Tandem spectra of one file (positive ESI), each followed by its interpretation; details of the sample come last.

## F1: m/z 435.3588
98.9843 (100, H4O4P+), 116.9962 (12)
Assignment: Likely formula C24H51O4P ([M+H]+, ion C24H52O4P+). This scan alone may not settle the call. RT = 629 s.
Candidates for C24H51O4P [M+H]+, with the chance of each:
Tris(2-ethylhexyl)phosphate, CCCCC(CC)COP(=O)(OCC(CC)CCCC)OCC(CC)CCCC (39%)
didodecyl hydrogen phosphate, CCCCCCCCCCCCOP(=O)(O)OCCCCCCCCCCCC (4%)
trioctyl phosphate, CCCCCCCCOP(=O)(OCCCCCCCC)OCCCCCCCC (4%)
bis(6-methylheptyl) octyl phosphate, CCCCCCCCOP(=O)(OCCCCCC(C)C)OCCCCCC(C)C (3%)
none of these (50%)

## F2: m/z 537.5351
281.2976 (14), 282.2792 (100, C18H36NO+), 283.2806 (26), 299.3063 (27, C18H39N2O+), 300.3116 (5), 537.5379 (69, precursor)
Assignment: Likely formula C34H68N2O2 ([M+H]+, ion C34H69N2O2+). This scan alone may not settle the call. RT = 630 s.
Candidates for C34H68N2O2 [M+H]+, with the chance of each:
N-[2-(hexadecanoylamino)ethyl]hexadecanamide, CCCCCCCCCCCCCCCC(=O)NCCNC(=O)CCCCCCCCCCCCCCC (45%)
none of these (55%)

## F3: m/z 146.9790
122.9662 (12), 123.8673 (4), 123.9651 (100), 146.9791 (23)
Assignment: Reads as inorganic or metal-containing ion. RT = 623 s

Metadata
Source: Homo sapiens
Instrument: maXis
Study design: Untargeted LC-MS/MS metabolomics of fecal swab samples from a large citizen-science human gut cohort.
Clinical group: unhealthy (not otherwise specified)
Extract: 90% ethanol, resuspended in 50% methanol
Material: feces
Study: AmericanGut3K dataset
